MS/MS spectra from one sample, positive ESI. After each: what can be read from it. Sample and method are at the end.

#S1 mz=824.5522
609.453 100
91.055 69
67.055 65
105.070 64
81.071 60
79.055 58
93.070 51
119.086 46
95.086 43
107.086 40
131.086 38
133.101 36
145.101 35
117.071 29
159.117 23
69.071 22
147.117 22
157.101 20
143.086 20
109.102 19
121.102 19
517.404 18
Tentative composition C45H78NO12+. Energy setting: 27.5.
Peak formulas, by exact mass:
- 159.117 C12H15+
- 157.101 C12H13+
- 147.117 C11H15+
- 145.101 C11H13+
- 143.086 C11H11+
- 133.101 C10H13+
- 131.086 C10H11+
- 121.102 C9H13+
- 119.086 C9H11+
- 117.071 C9H9+
- 109.102 C8H13+
- 107.086 C8H11+
- 105.070 C8H9+
- 95.086 C7H11+
- 93.070 C7H9+
- 91.055 C7H7+
- 81.071 C6H9+
- 79.055 C6H7+
- 69.071 C5H9+
- 67.055 C5H7+

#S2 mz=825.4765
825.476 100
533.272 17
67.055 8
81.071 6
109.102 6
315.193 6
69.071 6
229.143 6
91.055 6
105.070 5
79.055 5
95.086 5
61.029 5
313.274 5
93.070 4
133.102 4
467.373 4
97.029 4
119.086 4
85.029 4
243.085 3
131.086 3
By mass alone: 133.102 C10H13+, 109.102 C8H13+, 105.070 C8H9+, 93.070 C7H9+. Formula: undetermined. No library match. Energy setting: 27.5.

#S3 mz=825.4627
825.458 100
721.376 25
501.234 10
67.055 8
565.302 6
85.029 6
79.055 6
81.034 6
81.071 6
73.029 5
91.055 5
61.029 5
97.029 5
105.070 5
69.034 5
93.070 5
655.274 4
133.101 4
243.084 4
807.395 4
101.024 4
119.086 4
By mass alone: 133.101 C10H13+, 119.086 C9H11+, 105.070 C8H9+, 101.024 C4H5O3+, 97.029 C5H5O2+, 93.070 C7H9+, 91.055 C7H7+, 81.034 C5H5O+. Formula: undetermined. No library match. Energy setting: 27.5.

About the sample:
Species named by the depositors: Rhynchosia volubilis
Instrument: Q Exactive
Dataset: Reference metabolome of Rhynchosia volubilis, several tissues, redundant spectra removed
